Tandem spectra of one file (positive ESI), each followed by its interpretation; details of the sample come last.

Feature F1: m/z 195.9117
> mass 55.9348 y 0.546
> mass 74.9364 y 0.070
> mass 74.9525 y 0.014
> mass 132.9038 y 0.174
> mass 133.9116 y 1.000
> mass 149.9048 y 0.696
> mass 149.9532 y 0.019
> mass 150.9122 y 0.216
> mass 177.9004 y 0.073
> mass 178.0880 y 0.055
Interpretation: Reads as inorganic or metal-containing ion. Estimated probability 0.80.

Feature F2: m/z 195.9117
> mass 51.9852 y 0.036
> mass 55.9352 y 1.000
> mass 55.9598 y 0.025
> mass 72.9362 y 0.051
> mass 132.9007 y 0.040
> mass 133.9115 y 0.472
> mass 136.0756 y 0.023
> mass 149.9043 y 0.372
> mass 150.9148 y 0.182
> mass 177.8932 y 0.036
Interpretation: Reads as inorganic or metal-containing ion. Estimated probability 0.80.

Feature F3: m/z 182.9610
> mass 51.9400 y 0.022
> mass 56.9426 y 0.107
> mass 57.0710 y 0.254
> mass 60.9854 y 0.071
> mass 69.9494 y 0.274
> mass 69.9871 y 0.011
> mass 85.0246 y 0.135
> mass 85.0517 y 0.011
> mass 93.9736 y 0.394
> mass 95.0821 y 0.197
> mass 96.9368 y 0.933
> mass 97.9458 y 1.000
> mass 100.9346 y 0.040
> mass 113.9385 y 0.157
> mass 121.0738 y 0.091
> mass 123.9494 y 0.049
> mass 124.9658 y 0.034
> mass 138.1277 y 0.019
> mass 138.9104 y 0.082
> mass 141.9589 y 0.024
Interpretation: Reads as inorganic or metal-containing ion. Estimated probability 0.80.

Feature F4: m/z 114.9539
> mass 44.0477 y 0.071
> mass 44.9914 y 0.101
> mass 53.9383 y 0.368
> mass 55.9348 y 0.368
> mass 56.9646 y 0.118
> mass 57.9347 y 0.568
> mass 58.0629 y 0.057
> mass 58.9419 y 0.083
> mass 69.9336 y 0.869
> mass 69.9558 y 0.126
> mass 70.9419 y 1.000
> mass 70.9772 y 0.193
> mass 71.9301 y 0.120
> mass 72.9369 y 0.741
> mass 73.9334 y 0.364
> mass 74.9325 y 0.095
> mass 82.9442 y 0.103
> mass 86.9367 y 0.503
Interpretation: Reads as inorganic or metal-containing ion. Estimated probability 0.80.

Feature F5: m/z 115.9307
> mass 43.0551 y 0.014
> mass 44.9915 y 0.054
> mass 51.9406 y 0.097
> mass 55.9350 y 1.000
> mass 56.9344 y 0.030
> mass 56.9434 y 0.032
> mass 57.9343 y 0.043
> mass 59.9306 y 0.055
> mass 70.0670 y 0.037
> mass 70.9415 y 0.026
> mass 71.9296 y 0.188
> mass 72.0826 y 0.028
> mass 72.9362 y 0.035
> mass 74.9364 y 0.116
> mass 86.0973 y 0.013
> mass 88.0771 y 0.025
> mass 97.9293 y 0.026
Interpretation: Reads as inorganic or metal-containing ion. Estimated probability 0.80.

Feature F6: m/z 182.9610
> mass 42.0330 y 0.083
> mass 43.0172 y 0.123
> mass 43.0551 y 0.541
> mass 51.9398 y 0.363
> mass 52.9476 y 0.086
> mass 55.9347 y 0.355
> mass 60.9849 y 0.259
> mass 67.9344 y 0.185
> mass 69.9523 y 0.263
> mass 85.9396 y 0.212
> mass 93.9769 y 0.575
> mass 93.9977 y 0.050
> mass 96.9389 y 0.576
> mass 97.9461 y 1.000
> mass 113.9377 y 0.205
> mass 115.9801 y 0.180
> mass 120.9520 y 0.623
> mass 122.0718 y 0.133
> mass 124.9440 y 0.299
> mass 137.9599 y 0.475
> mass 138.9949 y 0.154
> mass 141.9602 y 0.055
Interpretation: Reads as inorganic or metal-containing ion. Estimated probability 0.65.

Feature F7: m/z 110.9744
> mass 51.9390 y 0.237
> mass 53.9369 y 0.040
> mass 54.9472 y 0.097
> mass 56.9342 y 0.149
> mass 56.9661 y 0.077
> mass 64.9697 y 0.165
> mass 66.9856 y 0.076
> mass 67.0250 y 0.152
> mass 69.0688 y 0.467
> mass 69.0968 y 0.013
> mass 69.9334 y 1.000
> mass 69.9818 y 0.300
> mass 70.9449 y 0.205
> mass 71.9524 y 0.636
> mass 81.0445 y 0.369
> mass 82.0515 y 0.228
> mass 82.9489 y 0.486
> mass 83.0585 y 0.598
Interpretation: Reads as inorganic or metal-containing ion. Estimated probability 0.65.

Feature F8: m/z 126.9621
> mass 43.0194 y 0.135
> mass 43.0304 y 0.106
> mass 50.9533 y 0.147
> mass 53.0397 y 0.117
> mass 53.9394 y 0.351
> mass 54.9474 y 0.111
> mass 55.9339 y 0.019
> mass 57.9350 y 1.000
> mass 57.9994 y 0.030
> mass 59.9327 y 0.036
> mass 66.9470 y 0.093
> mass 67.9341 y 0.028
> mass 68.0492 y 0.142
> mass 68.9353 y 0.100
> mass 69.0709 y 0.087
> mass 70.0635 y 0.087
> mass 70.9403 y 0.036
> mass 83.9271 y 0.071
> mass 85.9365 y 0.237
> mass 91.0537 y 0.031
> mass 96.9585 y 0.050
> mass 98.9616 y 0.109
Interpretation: Reads as inorganic or metal-containing ion. Estimated probability 0.80.

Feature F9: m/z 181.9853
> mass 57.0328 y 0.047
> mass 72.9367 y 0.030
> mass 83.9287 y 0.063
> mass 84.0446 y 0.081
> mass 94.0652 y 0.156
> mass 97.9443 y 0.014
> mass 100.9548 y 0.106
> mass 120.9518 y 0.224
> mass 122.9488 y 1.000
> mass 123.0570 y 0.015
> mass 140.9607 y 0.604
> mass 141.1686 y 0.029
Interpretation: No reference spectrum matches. No formula scored well.

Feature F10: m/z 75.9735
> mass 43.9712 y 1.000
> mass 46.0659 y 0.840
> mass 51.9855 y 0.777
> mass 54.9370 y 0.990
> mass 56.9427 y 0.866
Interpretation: Reads as inorganic or metal-containing ion. Estimated probability 0.65.

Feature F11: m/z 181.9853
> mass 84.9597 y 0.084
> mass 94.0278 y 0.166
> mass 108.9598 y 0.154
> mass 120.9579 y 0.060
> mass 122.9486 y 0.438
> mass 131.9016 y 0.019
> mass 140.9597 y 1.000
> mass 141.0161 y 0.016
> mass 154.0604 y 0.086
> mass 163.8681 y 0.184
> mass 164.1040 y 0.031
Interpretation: Reads as inorganic or metal-containing ion. Estimated probability 0.65.

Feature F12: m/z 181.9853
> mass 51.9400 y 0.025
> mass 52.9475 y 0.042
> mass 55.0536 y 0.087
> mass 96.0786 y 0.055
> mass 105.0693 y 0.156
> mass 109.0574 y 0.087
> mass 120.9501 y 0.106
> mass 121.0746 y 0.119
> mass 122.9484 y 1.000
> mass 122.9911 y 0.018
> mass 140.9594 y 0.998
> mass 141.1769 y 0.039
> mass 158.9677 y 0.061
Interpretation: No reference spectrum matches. No formula scored well.

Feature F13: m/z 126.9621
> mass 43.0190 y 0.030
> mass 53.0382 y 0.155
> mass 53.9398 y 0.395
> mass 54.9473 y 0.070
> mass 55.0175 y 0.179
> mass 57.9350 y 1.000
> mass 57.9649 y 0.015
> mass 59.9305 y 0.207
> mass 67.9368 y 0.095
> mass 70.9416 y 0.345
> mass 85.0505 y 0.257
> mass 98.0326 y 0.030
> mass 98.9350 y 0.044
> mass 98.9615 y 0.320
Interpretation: Reads as inorganic or metal-containing ion. Estimated probability 0.80.

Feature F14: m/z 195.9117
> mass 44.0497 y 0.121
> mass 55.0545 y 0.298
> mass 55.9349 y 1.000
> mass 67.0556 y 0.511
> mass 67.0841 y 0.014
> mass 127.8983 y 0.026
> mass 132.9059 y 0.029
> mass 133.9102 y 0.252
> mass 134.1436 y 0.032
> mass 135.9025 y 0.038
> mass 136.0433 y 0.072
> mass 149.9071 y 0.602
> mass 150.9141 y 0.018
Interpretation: Reads as inorganic or metal-containing ion. Estimated probability 0.80.

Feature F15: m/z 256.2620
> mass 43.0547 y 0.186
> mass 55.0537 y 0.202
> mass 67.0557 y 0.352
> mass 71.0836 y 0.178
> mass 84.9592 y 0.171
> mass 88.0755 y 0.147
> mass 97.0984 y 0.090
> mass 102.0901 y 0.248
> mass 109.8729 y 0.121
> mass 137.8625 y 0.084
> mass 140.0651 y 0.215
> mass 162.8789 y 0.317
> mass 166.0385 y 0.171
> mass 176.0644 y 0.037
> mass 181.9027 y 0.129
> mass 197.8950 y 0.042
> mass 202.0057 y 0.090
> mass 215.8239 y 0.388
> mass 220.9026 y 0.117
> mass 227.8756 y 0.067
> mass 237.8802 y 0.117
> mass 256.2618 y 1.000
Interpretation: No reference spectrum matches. No formula scored well. By mass alone: 88.0755 C4H10NO+, 55.0537 C4H7+, 43.0547 C3H7+.

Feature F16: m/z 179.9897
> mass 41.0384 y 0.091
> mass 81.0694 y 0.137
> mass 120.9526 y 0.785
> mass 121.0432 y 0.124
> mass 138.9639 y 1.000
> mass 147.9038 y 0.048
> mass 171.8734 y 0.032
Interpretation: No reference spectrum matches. No formula scored well.

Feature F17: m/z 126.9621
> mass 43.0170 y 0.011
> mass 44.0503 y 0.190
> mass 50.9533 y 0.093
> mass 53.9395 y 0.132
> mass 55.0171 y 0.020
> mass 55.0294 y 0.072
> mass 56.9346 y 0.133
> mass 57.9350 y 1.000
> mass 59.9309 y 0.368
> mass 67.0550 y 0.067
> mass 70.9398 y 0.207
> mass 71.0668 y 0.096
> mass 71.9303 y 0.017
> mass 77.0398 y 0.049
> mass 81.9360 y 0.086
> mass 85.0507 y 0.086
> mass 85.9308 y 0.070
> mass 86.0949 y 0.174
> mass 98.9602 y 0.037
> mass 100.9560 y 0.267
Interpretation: Reads as inorganic or metal-containing ion. Estimated probability 0.65.

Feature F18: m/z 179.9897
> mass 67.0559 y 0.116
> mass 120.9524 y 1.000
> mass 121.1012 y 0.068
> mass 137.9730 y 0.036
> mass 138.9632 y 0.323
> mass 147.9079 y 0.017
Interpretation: Reads as inorganic or metal-containing ion. Estimated probability 0.65.

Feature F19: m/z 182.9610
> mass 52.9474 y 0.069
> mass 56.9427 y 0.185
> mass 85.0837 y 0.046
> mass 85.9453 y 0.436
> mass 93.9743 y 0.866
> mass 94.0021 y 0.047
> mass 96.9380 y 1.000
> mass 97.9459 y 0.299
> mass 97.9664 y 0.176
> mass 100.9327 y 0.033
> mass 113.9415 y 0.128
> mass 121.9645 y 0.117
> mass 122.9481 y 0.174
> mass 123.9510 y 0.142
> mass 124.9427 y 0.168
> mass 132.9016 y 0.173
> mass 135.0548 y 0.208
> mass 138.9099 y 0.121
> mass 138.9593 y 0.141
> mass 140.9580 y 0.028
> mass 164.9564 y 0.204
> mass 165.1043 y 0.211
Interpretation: Reads as inorganic or metal-containing ion. Estimated probability 0.65.

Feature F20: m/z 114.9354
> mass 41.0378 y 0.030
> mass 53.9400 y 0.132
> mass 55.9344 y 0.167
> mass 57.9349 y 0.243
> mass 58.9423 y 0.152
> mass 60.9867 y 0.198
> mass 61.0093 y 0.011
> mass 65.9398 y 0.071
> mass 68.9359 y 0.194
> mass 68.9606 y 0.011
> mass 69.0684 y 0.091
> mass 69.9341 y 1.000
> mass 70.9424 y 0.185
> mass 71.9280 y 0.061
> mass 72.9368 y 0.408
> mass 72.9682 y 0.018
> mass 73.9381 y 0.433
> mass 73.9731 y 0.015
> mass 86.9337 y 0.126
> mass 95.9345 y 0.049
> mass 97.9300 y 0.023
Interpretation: Reads as inorganic or metal-containing ion. Estimated probability 0.80.

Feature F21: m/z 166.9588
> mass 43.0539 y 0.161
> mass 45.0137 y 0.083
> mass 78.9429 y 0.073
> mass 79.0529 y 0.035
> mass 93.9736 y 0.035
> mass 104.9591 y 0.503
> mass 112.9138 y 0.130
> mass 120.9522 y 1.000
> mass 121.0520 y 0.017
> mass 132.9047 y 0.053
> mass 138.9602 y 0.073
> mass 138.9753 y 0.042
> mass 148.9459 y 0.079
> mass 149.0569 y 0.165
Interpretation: Reads as inorganic or metal-containing ion. Estimated probability 0.80.

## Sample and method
Sample origin: Homo sapiens
Mass spectrometer: 6545 Q-TOF LC/MS
Study: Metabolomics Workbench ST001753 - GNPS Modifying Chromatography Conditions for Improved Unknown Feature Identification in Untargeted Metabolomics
Tags: GNPS
